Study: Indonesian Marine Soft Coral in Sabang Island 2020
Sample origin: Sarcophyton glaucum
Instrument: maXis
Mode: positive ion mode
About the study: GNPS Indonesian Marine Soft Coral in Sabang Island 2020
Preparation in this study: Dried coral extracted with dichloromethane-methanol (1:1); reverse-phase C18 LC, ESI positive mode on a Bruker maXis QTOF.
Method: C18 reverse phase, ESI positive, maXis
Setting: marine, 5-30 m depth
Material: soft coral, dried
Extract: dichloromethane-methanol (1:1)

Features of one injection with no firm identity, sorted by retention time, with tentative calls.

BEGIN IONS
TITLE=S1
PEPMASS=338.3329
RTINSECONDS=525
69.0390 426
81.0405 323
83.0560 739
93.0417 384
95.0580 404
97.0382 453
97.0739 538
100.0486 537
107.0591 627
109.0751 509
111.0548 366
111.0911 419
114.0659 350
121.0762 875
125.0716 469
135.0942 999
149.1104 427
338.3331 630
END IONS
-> Low-mass fragments fit 121.0762 C7H9N2+, 114.0659 C4H8N3O+, 111.0548 C5H7N2O+. Formula: undetermined. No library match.

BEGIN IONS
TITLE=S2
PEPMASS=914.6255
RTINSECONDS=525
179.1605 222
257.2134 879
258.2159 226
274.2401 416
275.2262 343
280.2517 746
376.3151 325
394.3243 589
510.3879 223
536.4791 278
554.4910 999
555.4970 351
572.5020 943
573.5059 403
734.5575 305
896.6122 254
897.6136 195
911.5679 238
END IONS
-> Mass differences fit H2O to 896.6122. Formula: undetermined. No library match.

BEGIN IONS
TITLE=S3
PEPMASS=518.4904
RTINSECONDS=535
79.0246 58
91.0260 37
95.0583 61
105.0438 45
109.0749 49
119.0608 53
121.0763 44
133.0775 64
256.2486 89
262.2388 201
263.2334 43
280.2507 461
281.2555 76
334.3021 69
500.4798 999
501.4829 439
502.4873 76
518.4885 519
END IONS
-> Mass differences fit H2O to 500.4798. Low-mass fragments fit 119.0608 C7H7N2+. Formula: undetermined. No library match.

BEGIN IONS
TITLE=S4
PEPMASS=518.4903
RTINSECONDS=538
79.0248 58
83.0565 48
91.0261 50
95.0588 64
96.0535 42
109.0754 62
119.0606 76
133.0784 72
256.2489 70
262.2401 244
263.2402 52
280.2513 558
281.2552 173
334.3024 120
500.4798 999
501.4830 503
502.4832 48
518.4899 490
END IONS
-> Mass differences fit H2O to 500.4798. Low-mass fragments fit 119.0606 C7H7N2+. Formula: undetermined. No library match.

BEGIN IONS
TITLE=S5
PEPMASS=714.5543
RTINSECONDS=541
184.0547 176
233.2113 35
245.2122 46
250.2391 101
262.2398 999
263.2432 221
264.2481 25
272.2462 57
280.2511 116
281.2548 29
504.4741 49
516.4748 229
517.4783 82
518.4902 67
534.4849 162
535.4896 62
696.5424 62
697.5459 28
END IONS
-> Tentative composition C40H76NO9+. A better scan would help confirm this.

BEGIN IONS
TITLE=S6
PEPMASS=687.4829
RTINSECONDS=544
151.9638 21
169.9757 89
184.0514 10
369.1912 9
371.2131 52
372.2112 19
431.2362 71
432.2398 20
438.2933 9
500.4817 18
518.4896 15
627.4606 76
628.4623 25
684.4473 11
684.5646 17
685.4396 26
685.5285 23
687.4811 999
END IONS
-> Tentative composition C39H68NaO8+.

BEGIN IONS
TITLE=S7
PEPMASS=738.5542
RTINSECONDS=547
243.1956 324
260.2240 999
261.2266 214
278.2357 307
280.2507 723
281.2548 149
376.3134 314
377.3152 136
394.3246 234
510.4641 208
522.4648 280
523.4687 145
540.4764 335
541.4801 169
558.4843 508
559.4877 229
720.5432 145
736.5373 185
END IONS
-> Mass differences fit H2O to 720.5432. Formula: undetermined. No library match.

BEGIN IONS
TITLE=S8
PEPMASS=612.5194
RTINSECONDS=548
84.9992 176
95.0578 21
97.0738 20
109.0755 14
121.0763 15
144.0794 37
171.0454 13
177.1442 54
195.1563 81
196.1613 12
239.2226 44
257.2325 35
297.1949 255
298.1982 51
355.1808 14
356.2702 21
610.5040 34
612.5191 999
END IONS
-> Low-mass fragments fit 121.0763 C7H9N2+, 109.0755 C6H9N2+. Formula: undetermined. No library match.

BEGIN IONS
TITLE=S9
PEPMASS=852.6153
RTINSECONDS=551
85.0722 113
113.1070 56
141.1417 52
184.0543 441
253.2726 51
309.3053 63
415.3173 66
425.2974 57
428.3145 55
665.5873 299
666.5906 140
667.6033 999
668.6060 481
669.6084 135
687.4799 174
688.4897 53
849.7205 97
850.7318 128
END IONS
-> Tentative composition C48H87NO9P+.

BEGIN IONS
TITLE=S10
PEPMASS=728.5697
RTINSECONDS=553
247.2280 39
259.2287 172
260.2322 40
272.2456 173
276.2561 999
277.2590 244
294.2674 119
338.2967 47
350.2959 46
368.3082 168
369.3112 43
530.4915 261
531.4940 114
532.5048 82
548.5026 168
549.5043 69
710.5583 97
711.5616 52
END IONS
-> Tentative composition C41H78NO9+. A better scan would help confirm this. Some main peaks are unassigned, so the spectrum may be mixed.

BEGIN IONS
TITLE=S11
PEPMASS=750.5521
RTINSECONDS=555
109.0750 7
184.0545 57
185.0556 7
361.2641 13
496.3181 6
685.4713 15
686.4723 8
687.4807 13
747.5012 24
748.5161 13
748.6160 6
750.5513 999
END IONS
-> Tentative composition C41H77NNaO9+. Another ion of the same compound would help confirm this.

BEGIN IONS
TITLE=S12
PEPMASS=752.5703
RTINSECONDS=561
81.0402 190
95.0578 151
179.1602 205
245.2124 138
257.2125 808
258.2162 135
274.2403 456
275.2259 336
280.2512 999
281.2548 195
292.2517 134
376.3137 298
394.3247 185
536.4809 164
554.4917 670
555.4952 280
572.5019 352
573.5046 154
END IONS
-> Formula: undetermined. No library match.

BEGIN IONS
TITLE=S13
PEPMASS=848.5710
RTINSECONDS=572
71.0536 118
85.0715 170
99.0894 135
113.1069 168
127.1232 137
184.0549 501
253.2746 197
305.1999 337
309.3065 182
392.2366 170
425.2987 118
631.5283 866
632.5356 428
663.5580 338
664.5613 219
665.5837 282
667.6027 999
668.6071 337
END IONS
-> Low-mass fragments fit 127.1232 C7H15N2+, 113.1069 C6H13N2+. Formula: undetermined. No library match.

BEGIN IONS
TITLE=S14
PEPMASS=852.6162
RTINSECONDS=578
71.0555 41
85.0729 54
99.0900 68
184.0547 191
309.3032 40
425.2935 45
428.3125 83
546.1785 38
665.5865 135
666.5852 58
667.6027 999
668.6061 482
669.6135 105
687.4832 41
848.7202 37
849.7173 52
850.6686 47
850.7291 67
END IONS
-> Tentative composition C48H87NO9P+.
Peak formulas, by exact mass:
428.3125 C20H47NO6P+
667.6027 C45H79O3+ (loss of C3H8NO6P)

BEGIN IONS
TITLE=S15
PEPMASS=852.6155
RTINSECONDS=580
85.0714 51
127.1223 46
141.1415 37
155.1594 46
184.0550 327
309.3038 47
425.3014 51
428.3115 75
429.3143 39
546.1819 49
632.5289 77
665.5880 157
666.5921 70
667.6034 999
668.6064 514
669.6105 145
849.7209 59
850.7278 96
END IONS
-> Tentative composition C48H87NO9P+.
Peak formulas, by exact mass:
425.3014 C21H46O6P+
665.5880 C45H77O3+ (loss of C3H10NO6P)
667.6034 C45H79O3+ (loss of C3H8NO6P)

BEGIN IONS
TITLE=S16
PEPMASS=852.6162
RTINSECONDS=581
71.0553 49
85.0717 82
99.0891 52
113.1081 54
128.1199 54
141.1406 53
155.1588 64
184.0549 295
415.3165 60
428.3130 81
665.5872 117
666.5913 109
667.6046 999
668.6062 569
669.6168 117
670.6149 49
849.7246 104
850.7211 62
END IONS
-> Tentative composition C48H87NO9P+.
Peak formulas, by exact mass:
428.3130 C20H47NO6P+
665.5872 C45H77O3+ (loss of C3H10NO6P)
667.6046 C45H79O3+ (loss of C3H8NO6P)
669.6168 C45H81O3+ (loss of C3H6NO6P)
670.6149 C44H80NO3+ (loss of C4H7O6P)

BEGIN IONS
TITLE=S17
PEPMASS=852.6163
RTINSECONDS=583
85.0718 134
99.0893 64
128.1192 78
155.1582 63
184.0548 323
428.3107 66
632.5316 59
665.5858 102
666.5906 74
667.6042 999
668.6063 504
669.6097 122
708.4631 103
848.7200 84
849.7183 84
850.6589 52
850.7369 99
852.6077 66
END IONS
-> Tentative composition C48H87NO9P+.

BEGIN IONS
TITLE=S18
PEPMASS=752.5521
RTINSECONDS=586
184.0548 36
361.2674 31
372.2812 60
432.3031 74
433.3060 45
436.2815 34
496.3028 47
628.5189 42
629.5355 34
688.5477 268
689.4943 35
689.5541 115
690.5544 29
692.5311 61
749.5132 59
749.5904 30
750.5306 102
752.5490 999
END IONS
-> Mass differences fit C2H4O2 to 692.5311. Formula: undetermined. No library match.

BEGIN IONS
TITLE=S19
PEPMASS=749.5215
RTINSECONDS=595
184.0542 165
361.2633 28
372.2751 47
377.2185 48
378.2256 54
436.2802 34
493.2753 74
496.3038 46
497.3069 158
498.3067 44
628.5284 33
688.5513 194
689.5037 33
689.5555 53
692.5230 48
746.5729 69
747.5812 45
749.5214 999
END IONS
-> Formula: undetermined. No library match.

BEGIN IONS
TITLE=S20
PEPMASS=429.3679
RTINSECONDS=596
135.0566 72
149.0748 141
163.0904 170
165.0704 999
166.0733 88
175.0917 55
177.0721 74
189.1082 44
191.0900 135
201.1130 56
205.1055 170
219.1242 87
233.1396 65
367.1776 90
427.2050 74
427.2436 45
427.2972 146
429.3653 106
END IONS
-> Low-mass fragments fit 165.0704 C13H9+. Ranked ion formulas (unconfirmed): C24H49N2O4+ (20% of fragment height). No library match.

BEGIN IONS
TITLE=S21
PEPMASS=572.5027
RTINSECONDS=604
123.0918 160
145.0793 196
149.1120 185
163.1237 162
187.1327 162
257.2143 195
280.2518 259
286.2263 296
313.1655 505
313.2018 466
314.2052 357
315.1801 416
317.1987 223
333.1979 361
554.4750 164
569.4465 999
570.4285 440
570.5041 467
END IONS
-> Low-mass fragments fit 123.0918 C7H11N2+. Formula: undetermined. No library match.

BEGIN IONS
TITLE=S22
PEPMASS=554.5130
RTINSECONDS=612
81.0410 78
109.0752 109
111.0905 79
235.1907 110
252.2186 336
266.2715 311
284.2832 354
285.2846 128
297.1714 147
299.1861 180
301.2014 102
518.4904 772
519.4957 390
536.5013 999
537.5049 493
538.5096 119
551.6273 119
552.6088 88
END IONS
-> Mass differences fit H2O to 536.5013, 2 H2O to 518.4904. Formula: undetermined. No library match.

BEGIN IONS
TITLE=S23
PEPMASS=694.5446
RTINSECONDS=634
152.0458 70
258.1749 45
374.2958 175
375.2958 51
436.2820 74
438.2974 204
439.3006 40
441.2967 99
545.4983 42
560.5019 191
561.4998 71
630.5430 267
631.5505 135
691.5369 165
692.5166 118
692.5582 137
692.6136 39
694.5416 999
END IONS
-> Low-mass fragments fit 152.0458 C6H6N3O2+. Formula: undetermined. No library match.

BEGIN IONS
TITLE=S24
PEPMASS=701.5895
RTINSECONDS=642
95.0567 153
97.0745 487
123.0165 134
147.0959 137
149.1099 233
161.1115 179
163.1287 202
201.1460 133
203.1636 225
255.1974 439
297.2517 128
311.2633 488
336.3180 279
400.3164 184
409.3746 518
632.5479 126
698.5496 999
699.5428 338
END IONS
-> Formula: undetermined. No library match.

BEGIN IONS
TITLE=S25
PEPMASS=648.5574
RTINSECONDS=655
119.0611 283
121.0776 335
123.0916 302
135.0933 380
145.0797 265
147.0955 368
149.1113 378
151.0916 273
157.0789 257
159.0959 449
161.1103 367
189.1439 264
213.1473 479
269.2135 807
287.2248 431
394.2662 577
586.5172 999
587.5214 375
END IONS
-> Low-mass fragments fit 123.0916 C7H11N2+. Formula: undetermined. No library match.
